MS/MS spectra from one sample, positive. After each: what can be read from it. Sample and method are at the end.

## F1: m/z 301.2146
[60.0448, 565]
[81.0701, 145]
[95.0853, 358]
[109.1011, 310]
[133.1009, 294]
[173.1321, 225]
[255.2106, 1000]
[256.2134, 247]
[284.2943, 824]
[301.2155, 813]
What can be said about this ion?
Ion formula C18H30NaO2+; adduct and structure open. This ion alone may not settle the call. RT 305 s.

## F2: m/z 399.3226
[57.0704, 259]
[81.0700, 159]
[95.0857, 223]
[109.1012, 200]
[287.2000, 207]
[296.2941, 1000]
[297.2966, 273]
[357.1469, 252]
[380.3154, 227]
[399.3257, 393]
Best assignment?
Fragments with one fitting formula: 109.1012 C8H13+, 95.0857 C7H11+, 81.0700 C6H9+, 57.0704 C4H9+. Formula candidates: C22H43N2O4+, score 0.17. RT 307 s.

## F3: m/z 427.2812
[57.0704, 202] (C4H9+)
[59.0496, 578] (C3H7O+)
[81.0702, 292] (C6H9+)
[95.0858, 362] (C7H11+)
[107.0855, 238] (C8H11+)
[109.1012, 219] (C8H13+)
[121.1012, 323] (C9H13+)
[123.1170, 280] (C9H15+)
[203.1278, 489] (C10H19O4+)
[427.2806, 1000] (C25H40NaO4+ precursor)
Which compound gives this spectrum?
C25H40NaO4+; most likely C25H40O4 as [M+Na]+. No structure assigned. This scan alone may not settle the call. RT 316 s.

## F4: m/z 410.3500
[57.0704, 211] (C4H9+)
[71.0858, 190] (C5H11+)
[85.1013, 172] (C6H13+)
[89.0598, 1000]
[133.0859, 571]
[149.0959, 72] (C10H13O+)
[151.0964, 51] (C6H15O4+)
[177.1122, 106]
[239.1489, 387] (C10H23O6+)
[393.3206, 179] (C21H45O6+ (NH3 lost))
Identity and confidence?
[M+NH4]+ of C21H44O6; a weak lead is 2-[2-[2-[2-(2-undecoxyethoxy)ethoxy]ethoxy]ethoxy]ethanol, CCCCCCCCCCCOCCOCCOCCOCCOCCO or something close to it. Likely class: Organooxygen compounds. RT 322 s.
Structure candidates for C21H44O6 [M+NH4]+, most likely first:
0.57 2-[2-[2-[2-(2-undecoxyethoxy)ethoxy]ethoxy]ethoxy]ethanol, CCCCCCCCCCCOCCOCCOCCOCCOCCO
0.06 CC(C)CCCCCCCCOCCOCCOCCOCCOCCO
0.05 CCCCCCCC(C)CCOCCOCCOCCOCCOCCO
0.05 CCC(C)CCCCCCCOCCOCCOCCOCCOCCO
0.27 none of these

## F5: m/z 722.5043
[71.0858, 304] (C5H11+)
[85.1013, 207] (C6H13+)
[87.0442, 315] (C4H7O2+)
[89.0598, 1000] (C4H9O2+)
[121.0647, 149] (C8H9O+)
[133.0858, 643] (C6H13O3+)
[147.0803, 118] (C10H11O+)
[177.1121, 152] (C8H17O4+)
[247.2052, 164] (C17H27O+)
[291.2311, 229] (C19H31O2+)
Annotation?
[M+NH4]+ of C37H68O12; a weak lead is CCCCCCCCCc1ccc(OCCOCCOCCOCCOCCOCCOCCOCCOCCOCCOCCO)cc1 or something close to it. Likely class: Phenol ethers. RT 322 s.
Structure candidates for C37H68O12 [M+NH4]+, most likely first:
0.37 CCCCCCCCCc1ccc(OCCOCCOCCOCCOCCOCCOCCOCCOCCOCCOCCO)cc1
0.11 CCCCCCC(C)(C)c1ccc(OCCOCCOCCOCCOCCOCCOCCOCCOCCOCCOCCO)cc1
0.06 CCC(C)CCC(CC)c1ccc(OCCOCCOCCOCCOCCOCCOCCOCCOCCOCCOCCO)cc1
0.46 none of these

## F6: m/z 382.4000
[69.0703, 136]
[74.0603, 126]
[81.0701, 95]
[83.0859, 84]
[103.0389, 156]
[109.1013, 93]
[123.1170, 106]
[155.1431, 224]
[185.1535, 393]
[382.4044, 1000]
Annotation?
Fragments with one fitting formula: 123.1170 C9H15+, 109.1013 C8H13+, 103.0389 C4H7O3+, 83.0859 C6H11+, 81.0701 C6H9+, 74.0603 C3H8NO+, 69.0703 C5H9+. RT 337 s.

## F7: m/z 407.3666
[69.0702, 468] (C5H9+)
[81.0701, 797] (C6H9+)
[87.0443, 518]
[89.0599, 587]
[95.0856, 804] (C7H11+)
[107.0855, 542] (C8H11+)
[109.1013, 617] (C8H13+)
[121.1012, 523] (C9H13+)
[123.1167, 373] (C9H15+)
[407.3683, 1000] (C30H47+ precursor)
What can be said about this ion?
Ion formula C30H47+; adduct and structure open. This scan alone may not settle the call. RT 349 s.

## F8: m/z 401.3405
[89.0598, 345]
[95.0856, 220] (C7H11+)
[109.1012, 542] (C8H13+)
[133.0860, 157]
[133.1012, 227] (C10H13+)
[157.1014, 175] (C12H13+)
[365.3202, 241] (C27H41+ (2 H2O lost))
[383.3307, 1000] (C27H43O+ (H2O lost))
[384.3340, 399]
[401.3408, 192] (C27H45O2+ precursor)
Identity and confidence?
C27H45O2+; most likely C27H44O2 as [M+H]+. No structure assigned. Likely class: Steroids and steroid derivatives. RT 350 s.
Structure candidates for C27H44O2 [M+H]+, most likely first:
0.17 CC(C)CCCC(C)C1CC(=O)C2C3=CCC4CC(O)CCC4(C)C3CCC21C
0.10 7-Oxocholesterol, CC(C)CCCC(C)C1CCC2C3C(=O)C=C4CC(O)CCC4(C)C3CCC12C
0.05 alfacalcidol, C=C1C(=CC=C2CCCC3(C)C2CCC3C(C)CCCC(C)C)CC(O)CC1O
0.05 cholesta-5,7-dien-3beta,25-diol, CC(CCCC(C)(C)O)C1CCC2C3=CC=C4CC(O)CCC4(C)C3CCC21C
0.03 CC(C)CCCC(C)C1CCC2C3C=CC45OC4C(O)CCC5(C)C3CCC12C
0.60 none of these

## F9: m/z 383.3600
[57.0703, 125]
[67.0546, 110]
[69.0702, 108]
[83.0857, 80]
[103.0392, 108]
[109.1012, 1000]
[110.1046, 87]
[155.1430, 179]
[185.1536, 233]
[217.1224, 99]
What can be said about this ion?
Fragments with one fitting formula: 109.1012 C8H13+, 103.0392 C4H7O3+, 83.0857 C6H11+, 69.0702 C5H9+, 67.0546 C5H7+, 57.0703 C4H9+. RT 350 s.

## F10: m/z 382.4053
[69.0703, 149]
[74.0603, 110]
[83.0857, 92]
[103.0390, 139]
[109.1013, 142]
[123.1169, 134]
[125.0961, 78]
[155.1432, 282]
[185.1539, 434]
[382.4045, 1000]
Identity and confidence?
Fragments with one fitting formula: 123.1169 C9H15+, 109.1013 C8H13+, 103.0390 C4H7O3+, 83.0857 C6H11+, 74.0603 C3H8NO+, 69.0703 C5H9+. RT 351 s.

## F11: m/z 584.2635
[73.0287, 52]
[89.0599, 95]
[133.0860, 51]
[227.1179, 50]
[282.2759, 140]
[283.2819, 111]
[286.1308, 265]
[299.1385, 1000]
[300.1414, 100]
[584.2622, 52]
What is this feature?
Fragments with one fitting formula: 89.0599 C4H9O2+, 73.0287 C3H5O2+. RT 356 s.

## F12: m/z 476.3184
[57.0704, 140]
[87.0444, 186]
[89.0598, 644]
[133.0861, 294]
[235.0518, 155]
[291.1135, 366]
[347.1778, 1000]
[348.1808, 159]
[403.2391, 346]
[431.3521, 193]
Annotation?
Fragments with one fitting formula: 89.0598 C4H9O2+, 87.0444 C4H7O2+, 57.0704 C4H9+. RT 358 s.

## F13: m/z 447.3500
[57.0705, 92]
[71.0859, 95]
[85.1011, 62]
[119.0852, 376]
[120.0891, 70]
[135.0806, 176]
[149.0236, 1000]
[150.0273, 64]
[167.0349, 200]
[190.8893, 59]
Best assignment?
Fragments with one fitting formula: 119.0852 C9H11+, 85.1011 C6H13+, 71.0859 C5H11+, 57.0705 C4H9+. Formula candidates: C25H51O4S+, score 0.37; C28H47O4+, score 0.22. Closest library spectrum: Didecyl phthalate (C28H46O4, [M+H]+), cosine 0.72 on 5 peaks; too weak to name it. RT 382 s.

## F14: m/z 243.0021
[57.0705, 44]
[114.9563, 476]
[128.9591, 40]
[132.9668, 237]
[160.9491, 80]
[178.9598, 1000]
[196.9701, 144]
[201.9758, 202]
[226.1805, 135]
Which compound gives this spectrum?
Likely inorganic or metal-containing ion. RT 406 s.

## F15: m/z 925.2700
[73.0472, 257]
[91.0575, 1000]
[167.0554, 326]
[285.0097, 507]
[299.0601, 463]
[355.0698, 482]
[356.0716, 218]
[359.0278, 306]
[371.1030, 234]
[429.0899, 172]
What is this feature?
Likely siloxane background ion. RT 416 s.

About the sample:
Sample origin: Rattus norvegicus
Instrument: Q Exactive
Material: feces
Study: ONR RatStudy
Tags: Sleep Deprivation
MassIVE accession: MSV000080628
